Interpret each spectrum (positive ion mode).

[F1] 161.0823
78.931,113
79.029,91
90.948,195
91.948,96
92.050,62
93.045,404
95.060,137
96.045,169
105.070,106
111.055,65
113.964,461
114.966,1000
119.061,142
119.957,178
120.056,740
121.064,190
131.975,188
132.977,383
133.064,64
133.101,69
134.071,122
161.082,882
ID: Ion formula C8H9N4+; adduct and structure open. A better scan would help confirm this. tR 29 s.

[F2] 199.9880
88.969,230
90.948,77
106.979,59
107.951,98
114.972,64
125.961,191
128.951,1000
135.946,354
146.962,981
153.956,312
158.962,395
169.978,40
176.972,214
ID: Reads as inorganic or metal-containing ion. tR 31 s.

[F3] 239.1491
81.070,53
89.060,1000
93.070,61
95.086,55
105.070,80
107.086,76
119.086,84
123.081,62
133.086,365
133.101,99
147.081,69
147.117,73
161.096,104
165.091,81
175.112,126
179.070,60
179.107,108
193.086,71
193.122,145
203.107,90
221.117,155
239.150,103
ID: Best ion formula, uncertain: C10H23O6+. tR 31 s.
Fragment ions: m/z 239.150 C10H23O6+ precursor; m/z 133.086 C6H13O3+ (C4H10O3 lost); m/z 123.081 C8H11O+ (C2H12O5 lost); m/z 119.086 C9H11+ (CH12O6 lost); m/z 107.086 C8H11+ (C2H12O6 lost); m/z 105.070 C8H9+ (C2H14O6 lost); m/z 95.086 C7H11+ (C3H12O6 lost); m/z 93.070 C7H9+ (C3H14O6 lost); m/z 89.060 C4H9O2+ (C6H14O4 lost); m/z 81.070 C6H9+ (C4H14O6 lost)
Ranked candidates for C10H22O6 [M+H]+: pentaethylene glycol, OCCOCCOCCOCCOCCO (0.43); none of these (0.57)

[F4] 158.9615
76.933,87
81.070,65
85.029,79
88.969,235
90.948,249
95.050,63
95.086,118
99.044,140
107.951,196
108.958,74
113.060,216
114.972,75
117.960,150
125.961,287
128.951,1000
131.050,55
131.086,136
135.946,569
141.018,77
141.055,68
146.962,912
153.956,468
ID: Reads as inorganic or metal-containing ion. tR 32 s.

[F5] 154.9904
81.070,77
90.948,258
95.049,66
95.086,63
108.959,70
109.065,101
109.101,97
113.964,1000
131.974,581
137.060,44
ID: Reads as iron adduct ion (FeC4H7N2O+). tR 32 s.

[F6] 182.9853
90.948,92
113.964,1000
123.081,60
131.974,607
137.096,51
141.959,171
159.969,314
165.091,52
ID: Reads as iron adduct ion (FeC5H7N2O2+). A better scan would help confirm this. tR 32 s.

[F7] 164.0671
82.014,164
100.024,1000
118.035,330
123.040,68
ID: Reads as magnesium adduct ion (MgC6H10N3O+). tR 34 s.

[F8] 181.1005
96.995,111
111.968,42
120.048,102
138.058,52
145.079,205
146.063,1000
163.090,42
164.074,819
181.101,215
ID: Likely formula C6H16N2O2S ([M+H]+, ion C6H17N2O2S+). tR 34 s.
Fragment ions: m/z 181.101 C6H17N2O2S+ precursor; m/z 164.074 C6H14NO2S+ (NH3 lost); m/z 163.090 C6H15N2OS+ (H2O lost); m/z 146.063 C6H12NOS+ (H2O + NH3 lost); m/z 145.079 C6H13N2S+ (2 H2O lost); m/z 138.058 C4H12NO2S+ (C2H5N lost); m/z 120.048 C4H10NOS+ (C2H7NO lost)

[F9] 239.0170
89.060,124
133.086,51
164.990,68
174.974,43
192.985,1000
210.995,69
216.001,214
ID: Reads as calcium adduct ion (CaC8H11N2O2S+). tR 35 s.

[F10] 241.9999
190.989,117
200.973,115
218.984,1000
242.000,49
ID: Reads as inorganic or metal-containing ion. tR 36 s.

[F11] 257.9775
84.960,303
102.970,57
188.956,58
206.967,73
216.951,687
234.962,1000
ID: Reads as inorganic or metal-containing ion. tR 36 s.

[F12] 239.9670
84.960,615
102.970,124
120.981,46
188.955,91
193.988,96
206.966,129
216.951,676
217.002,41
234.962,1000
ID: Reads as inorganic or metal-containing ion. tR 36 s.

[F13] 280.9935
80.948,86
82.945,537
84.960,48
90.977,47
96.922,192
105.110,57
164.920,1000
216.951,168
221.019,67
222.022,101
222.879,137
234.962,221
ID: Reads as inorganic or metal-containing ion. tR 37 s.

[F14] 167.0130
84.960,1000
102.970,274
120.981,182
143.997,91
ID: Reads as inorganic or metal-containing ion. tR 37 s.

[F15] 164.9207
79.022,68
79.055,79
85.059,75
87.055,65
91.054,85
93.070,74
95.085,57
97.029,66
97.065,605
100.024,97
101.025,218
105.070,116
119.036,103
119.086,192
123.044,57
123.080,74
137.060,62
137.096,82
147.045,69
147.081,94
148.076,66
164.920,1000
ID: No formula scored well. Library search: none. tR 39 s.

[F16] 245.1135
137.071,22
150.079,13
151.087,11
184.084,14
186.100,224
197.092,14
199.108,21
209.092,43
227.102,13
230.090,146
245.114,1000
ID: [M+H]+ of C10H16N2O5, probably Palythine, COC1=C(NCC(=O)O)CC(O)(CO)CC1=N. Class: Carboxylic acids and derivatives. tR 39 s.
Fragment ions: m/z 245.114 C10H17N2O5+ precursor; m/z 230.090 C9H14N2O5+•; m/z 227.102 C10H15N2O4+ (H2O lost); m/z 209.092 C10H13N2O3+ (2 H2O lost); m/z 199.108 C9H15N2O3+ (CH2O2 lost); m/z 197.092 C9H13N2O3+ (CH4O2 lost); m/z 151.087 C8H11N2O+ (C2H6O4 lost); m/z 137.071 C7H9N2O+ (C3H8O4 lost)
Ranked candidates for C10H16N2O5 [M+H]+: Palythine, COC1=C(NCC(=O)O)CC(O)(CO)CC1=N (0.79); none of these (0.21)

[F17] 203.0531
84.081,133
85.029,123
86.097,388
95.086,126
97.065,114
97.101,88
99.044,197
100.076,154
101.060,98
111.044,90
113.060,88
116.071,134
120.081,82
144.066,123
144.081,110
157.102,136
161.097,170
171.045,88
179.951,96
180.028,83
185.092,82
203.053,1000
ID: Small ions: 101.060 C5H9O2+. No formula scored well. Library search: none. tR 39 s.

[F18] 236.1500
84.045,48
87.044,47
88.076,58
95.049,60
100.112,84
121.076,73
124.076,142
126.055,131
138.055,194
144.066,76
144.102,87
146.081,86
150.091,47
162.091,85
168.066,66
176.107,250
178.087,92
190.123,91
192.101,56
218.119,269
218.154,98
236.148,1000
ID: Small ions: 146.081 C6H12NO3+, 144.102 C7H14NO2+, 121.076 C7H9N2+, 100.112 C6H14N+, 88.076 C4H10NO+, 87.044 C4H7O2+. No formula scored well. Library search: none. tR 39 s.

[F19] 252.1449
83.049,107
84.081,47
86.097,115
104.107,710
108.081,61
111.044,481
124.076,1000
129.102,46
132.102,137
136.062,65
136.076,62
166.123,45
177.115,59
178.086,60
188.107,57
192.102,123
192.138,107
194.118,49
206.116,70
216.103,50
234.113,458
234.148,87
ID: Likely formula C10H22NO6 ([M]+, ion C10H22NO6+). A better scan would help confirm this. tR 40 s.
Fragment ions: m/z 136.076 C8H10NO+ (C2H12O5 lost); m/z 132.102 C6H14NO2+ (C4H8O4 lost); m/z 124.076 C7H10NO+ (C3H12O5 lost); m/z 111.044 C6H7O2+ (C4H15NO4 lost); m/z 108.081 C7H10N+ (C3H12O6 lost); m/z 104.107 C5H14NO+ (C5H8O5 lost); m/z 86.097 C5H12N+ (C5H10O6 lost); m/z 84.081 C5H10N+ (C5H12O6 lost); m/z 83.049 C5H7O+ (C5H15NO5 lost)
Ranked candidates for C10H22NO6 [M]+: C[N+](C)(C)CCOC(=O)C(O)C(O)C(O)CO (in silico) (0.14); none of these (0.86)

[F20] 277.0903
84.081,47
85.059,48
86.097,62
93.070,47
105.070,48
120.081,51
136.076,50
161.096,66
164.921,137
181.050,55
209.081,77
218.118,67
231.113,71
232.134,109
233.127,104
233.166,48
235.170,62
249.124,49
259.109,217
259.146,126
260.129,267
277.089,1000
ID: Small ions: 105.070 C8H9+, 93.070 C7H9+, 86.097 C5H12N+, 84.081 C5H10N+. No formula scored well. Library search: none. tR 40 s.

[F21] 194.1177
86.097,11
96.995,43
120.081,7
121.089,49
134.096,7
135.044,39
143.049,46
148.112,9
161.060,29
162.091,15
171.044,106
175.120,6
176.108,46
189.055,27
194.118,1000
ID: Ion formula C11H16NO2+; adduct and structure open. A better scan would help confirm this. tR 40 s.

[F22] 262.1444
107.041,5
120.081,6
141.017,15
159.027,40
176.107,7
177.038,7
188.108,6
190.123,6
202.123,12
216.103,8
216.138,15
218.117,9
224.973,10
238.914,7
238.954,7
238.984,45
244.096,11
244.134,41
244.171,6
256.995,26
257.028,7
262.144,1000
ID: Ion formula C15H20NO3+; adduct and structure open. A better scan would help confirm this. tR 44 s.

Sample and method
Source given for the study: environmental samples
Acquired on: Q Exactive
Material: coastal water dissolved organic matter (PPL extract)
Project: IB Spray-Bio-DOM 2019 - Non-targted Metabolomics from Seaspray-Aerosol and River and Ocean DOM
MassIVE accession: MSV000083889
